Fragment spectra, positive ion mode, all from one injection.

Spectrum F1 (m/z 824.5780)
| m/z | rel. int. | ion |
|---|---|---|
| 824.575 | 100 | C46H83NO9P+ precursor |
| 806.567 | 31 | C46H81NO8P+ (H2O lost) |
| 820.545 | 23 |  |
| 765.501 | 12 | C43H74O9P+ (C3H9N lost) |
| 184.073 | 7 | C5H15NO4P+ |
| 641.509 | 7 | C34H74O8P+ |
| 761.471 | 4 |  |
| 784.582 | 4 |  |
| 637.478 | 3 | C34H70O8P+ |
| 802.592 | 2 |  |
Result: A weak lead: PC 38:5;O, C46H82NO9P, [M+H]+. Another ion of the same compound would help confirm this. Confidence 0.64. Retention time: 315 s.

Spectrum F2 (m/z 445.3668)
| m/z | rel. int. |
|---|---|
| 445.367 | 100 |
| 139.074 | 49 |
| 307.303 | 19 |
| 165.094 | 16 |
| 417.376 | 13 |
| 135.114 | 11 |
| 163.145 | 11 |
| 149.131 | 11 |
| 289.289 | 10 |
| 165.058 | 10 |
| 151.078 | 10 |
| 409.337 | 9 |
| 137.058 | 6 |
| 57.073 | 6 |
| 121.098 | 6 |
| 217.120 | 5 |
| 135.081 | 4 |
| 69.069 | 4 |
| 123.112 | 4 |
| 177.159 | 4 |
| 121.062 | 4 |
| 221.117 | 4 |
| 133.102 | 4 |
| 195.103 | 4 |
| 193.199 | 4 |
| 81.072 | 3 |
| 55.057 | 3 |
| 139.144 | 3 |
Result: Composition C29H49O3+; not identified further. This scan alone may not settle the call. Retention time: 422 s.

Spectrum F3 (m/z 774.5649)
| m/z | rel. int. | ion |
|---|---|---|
| 756.551 | 100 | C42H79NO8P+ (H2O lost) |
| 774.562 | 56 | C42H81NO9P+ precursor |
| 184.073 | 21 | C5H15NO4P+ |
Result: Probably PC 34:2;O, C42H80NO9P, as [M+H]+. Confidence 0.75. Retention time: 266 s.

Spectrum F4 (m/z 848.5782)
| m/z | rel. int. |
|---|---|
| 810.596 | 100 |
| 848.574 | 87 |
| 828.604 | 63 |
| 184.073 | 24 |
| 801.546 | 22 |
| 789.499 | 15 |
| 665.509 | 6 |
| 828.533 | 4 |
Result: Ion formula probably C48H83NO9P+. Much of the strong signal is not assigned to this ion. Retention time: 334 s.

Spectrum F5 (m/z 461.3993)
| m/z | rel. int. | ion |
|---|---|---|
| 431.350 | 100 | C28H47O3+ (C2H6 lost) |
| 429.372 | 46 | C29H49O2+ (CH4O lost) |
| 167.069 | 17 | C9H11O3+ |
| 461.397 | 16 | C30H53O3+ precursor |
| 366.373 | 8 |  |
| 151.075 | 5 | C9H11O2+ |
| 165.091 | 5 | C10H13O2+ |
| 177.090 | 4 | C11H13O2+ |
| 413.339 | 4 |  |
| 207.099 | 4 |  |
Result: Ion C30H53O3+, likely [M+H]+ of C30H52O3; structure open. This scan alone may not settle the call. Confidence 0.78. Retention time: 327 s.
Ranked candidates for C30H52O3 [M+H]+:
- COCc1c(C)c2c(c(C)c1O)CCC(C)(CCCC(C)CCCC(C)CCCC(C)C)O2 (0.06)
- COC(C)(CCCC(C)CCCC(C)CCCC(C)C)CCC1=C(C)C(=O)C(C)=C(C)C1=O (0.06)
- COCc1c(C)c(C)c(O)c2c1OC(C)(CCCC(C)CCCC(C)CCCC(C)C)CC2 (0.05)
- COC1Cc2c(C)c(O)c(C)c(C)c2OC1(C)CCCC(C)CCCC(C)CCCC(C)C (0.05)
- other (0.78)

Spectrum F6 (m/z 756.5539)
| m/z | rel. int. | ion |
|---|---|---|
| 338.341 | 100 | C22H44NO+ |
| 675.672 | 37 |  |
| 756.548 | 22 | C42H79NO8P+ precursor |
| 321.314 | 13 | C22H41O+ |
| 184.072 | 8 | C5H15NO4P+ |
| 303.304 | 6 | C22H39+ |
| 647.505 | 3 |  |
Result: Ion formula probably C42H79NO8P+. This scan alone may not settle the call. Confidence 0.77. Retention time: 270 s.
Ranked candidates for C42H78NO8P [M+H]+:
- CCCCCC=CCC=CCC=CCCCCCCCCC(=O)NCCOP(=O)(O)OCC(O)COC(=O)CCCCCCCCCCCCCC (0.06)
- other (0.94)

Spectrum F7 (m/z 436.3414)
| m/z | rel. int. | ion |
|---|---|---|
| 149.024 | 100 | C8H5O3+ |
| 436.343 | 49 | C26H46NO4+ precursor |
| 391.283 | 43 | C24H39O4+ (C2H7N lost) |
| 279.160 | 32 | C16H23O4+ |
| 167.032 | 14 |  |
| 57.072 | 12 |  |
| 71.087 | 8 |  |
| 113.132 | 3 |  |
| 121.027 | 3 |  |
Result: Ion C26H46NO4+, likely [M+NH4]+ of C26H42O4; structure open. Class: Benzene and substituted derivatives. This scan alone may not settle the call. Confidence 0.85. Retention time: 314 s.

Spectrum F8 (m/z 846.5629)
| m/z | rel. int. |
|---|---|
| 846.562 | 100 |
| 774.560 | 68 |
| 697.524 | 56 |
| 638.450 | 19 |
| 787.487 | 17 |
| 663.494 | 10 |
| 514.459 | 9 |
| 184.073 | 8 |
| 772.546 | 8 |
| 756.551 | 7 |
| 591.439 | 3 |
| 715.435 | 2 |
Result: Ion formula probably C46H82NNaO9P+. This scan alone may not settle the call. Retention time: 313 s.

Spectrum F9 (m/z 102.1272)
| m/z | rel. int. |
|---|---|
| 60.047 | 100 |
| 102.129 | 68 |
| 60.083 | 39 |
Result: Ion formula probably C6H16N+. Much of the strong signal is not assigned to this ion. Retention time: 504 s.

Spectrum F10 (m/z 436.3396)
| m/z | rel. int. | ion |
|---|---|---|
| 149.023 | 100 | C8H5O3+ |
| 391.285 | 35 | C24H39O4+ (C2H7N lost) |
| 436.341 | 28 | C26H46NO4+ precursor |
| 167.036 | 18 |  |
| 279.160 | 10 | C16H23O4+ |
| 57.071 | 3 |  |
Result: Ion C26H46NO4+, likely [M+NH4]+ of C26H42O4; structure open. Class: Benzene and substituted derivatives. This scan alone may not settle the call. Confidence 0.82. Retention time: 491 s.

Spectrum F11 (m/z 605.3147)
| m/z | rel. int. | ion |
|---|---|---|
| 605.311 | 100 | C33H51O6P2+ precursor |
| 279.114 | 17 | C15H20O3P+ |
| 335.177 | 14 | C19H28O3P+ |
| 534.522 | 8 |  |
| 264.268 | 8 |  |
| 271.205 | 6 | C19H27O+ |
| 223.051 | 4 | C11H12O3P+ |
| 549.250 | 3 | C29H43O6P2+ (C4H8 lost) |
| 297.124 | 2 |  |
| 215.142 | 2 | C15H19O+ |
| 493.189 | 2 | C25H35O6P2+ |
| 343.085 | 2 | C15H21O5P2+ |
| 241.061 | 1 |  |
| 282.279 | 1 |  |
| 603.377 | 1 |  |
| 213.163 | 1 | C16H21+ |
| 361.096 | 1 | C15H23O6P2+ |
| 552.533 | 1 |  |
| 243.174 | 1 | C17H23O+ |
| 516.511 | 1 |  |
| 252.268 | 1 |  |
| 437.125 | 1 | C21H27O6P2+ |
| 417.155 | 1 |  |
| 159.080 | 1 | C11H11O+ |
| 399.145 | 1 |  |
| 147.117 | 1 |  |
| 193.040 | 1 |  |
Result: [M+H]+ of C33H50O6P2, probably Bis (2,4-di-tert-butylphenyl) pentaerythritol diphosphite, CC(C)(C)c1ccc(OP2OCC3(CO2)COP(Oc2ccc(C(C)(C)C)cc2C(C)(C)C)OC3)c(C(C)(C)C)c1. Class: Benzene and substituted derivatives. Confidence 0.74. Retention time: 437 s.
Ranked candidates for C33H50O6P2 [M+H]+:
- Bis (2,4-di-tert-butylphenyl) pentaerythritol diphosphite, CC(C)(C)c1ccc(OP2OCC3(CO2)COP(Oc2ccc(C(C)(C)C)cc2C(C)(C)C)OC3)c(C(C)(C)C)c1 (0.74)
- other (0.26)

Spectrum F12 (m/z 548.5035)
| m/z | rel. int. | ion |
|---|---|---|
| 475.413 | 100 | C31H55O3+ (C4H11N lost) |
| 419.349 | 79 | C27H47O3+ |
| 548.500 | 62 | C35H66NO3+ precursor |
| 149.059 | 47 | C9H9O2+ |
| 436.340 | 34 |  |
| 391.283 | 28 |  |
| 167.069 | 22 | C9H11O3+ |
| 531.471 | 19 |  |
| 149.023 | 12 |  |
| 163.111 | 9 | C11H15O+ |
| 107.049 | 5 | C7H7O+ |
| 205.122 | 4 | C13H17O2+ |
| 279.158 | 4 |  |
| 167.033 | 4 |  |
| 219.173 | 4 |  |
Result: Likely Irganox 1076, CCCCCCCCCCCCCCCCCCOC(=O)CCc1cc(C(C)(C)C)c(O)c(C(C)(C)C)c1 or a close isomer (C35H62O3, [M+NH4]+). Class: Fatty Acyls. Confidence 0.75. Retention time: 503 s.
Ranked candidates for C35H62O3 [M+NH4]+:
- Irganox 1076, CCCCCCCCCCCCCCCCCCOC(=O)CCc1cc(C(C)(C)C)c(O)c(C(C)(C)C)c1 (0.75)
- octadecyl 3-(2,3-ditert-butyl-4-hydroxyphenyl)propanoate, CCCCCCCCCCCCCCCCCCOC(=O)CCc1ccc(O)c(C(C)(C)C)c1C(C)(C)C (0.03)
- other (0.22)

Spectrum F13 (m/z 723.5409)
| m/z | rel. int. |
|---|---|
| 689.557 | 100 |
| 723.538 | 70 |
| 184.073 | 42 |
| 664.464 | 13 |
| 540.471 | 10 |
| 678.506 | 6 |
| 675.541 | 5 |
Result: Ion formula probably C39H77N2NaO6P+. Retention time: 333 s.

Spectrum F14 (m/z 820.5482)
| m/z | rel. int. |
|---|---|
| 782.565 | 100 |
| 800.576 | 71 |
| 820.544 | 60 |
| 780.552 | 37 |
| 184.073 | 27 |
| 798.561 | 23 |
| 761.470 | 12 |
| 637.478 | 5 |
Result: Ion formula probably C44H80NNaO9P+. Another ion of the same compound would help confirm this. Much of the strong signal is not assigned to this ion. Retention time: 302 s.

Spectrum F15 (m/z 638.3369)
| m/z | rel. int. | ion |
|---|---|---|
| 621.306 | 100 | C33H51O7P2+ (NH3 lost) |
| 565.244 | 66 | C29H43O7P2+ (C4H11N lost) |
| 509.182 | 62 | C25H35O7P2+ |
| 453.121 | 22 | C21H27O7P2+ |
| 335.176 | 21 | C19H28O3P+ |
| 638.333 | 17 | C33H54NO7P2+ precursor |
| 279.114 | 14 | C15H20O3P+ |
| 271.205 | 13 | C19H27O+ |
| 622.359 | 11 |  |
| 622.933 | 10 |  |
| 223.051 | 10 | C11H12O3P+ |
| 623.127 | 10 |  |
| 623.316 | 7 |  |
| 623.524 | 6 |  |
| 397.060 | 6 | C17H19O7P2+ |
| 215.143 | 6 | C15H19O+ |
| 622.767 | 5 |  |
| 619.324 | 5 |  |
| 433.153 | 4 |  |
| 622.726 | 4 |  |
Result: Ion formula probably C33H54NO7P2+. Confidence 0.59. Retention time: 291 s.
Ranked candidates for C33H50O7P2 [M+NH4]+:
- CC(C)(C)c1ccc(OP2OCC3(CO2)COP(=O)(Oc2ccc(C(C)(C)C)cc2C(C)(C)C)OC3)c(C(C)(C)C)c1 (0.39)
- other (0.61)

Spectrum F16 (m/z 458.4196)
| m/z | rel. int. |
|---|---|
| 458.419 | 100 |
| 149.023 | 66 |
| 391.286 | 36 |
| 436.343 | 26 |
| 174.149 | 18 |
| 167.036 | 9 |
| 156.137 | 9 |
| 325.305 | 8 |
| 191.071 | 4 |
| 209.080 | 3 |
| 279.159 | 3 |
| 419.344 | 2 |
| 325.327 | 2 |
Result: Ion C27H56NO4+, likely [M+H]+ of C27H55NO4; structure open. Retention time: 314 s.

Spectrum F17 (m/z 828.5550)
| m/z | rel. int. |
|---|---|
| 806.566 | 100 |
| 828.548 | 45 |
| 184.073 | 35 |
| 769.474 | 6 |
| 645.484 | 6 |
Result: Ion formula probably C46H80NNaO8P+. Much of the strong signal is not assigned to this ion. Retention time: 377 s.

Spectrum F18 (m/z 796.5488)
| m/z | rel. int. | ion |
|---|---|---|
| 796.543 | 100 | C44H79NO9P+ precursor |
| 778.534 | 42 | C44H77NO8P+ (H2O lost) |
| 184.072 | 17 | C5H15NO4P+ |
| 756.547 | 15 |  |
| 338.340 | 12 | C22H44NO+ |
| 737.467 | 10 |  |
| 675.670 | 9 |  |
| 613.476 | 7 |  |
| 321.314 | 1 |  |
Result: Ion formula probably C44H79NO9P+. This scan alone may not settle the call. Confidence 0.72. Retention time: 270 s.

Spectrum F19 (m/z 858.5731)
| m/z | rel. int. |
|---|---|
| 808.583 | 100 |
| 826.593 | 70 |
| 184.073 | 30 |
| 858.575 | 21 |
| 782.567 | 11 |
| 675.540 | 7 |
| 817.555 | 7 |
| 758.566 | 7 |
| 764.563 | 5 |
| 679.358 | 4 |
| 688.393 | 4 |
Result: Ion formula probably C50H76N5O7+. Another ion of the same compound would help confirm this. Much of the strong signal is not assigned to this ion. Retention time: 308 s.

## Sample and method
Organism or sample type: Homo sapiens
This injection: material: plasma
Dataset: Metabolomics Workbench ST000668 - GNPS - Diet manipulation on the lipidome
MassIVE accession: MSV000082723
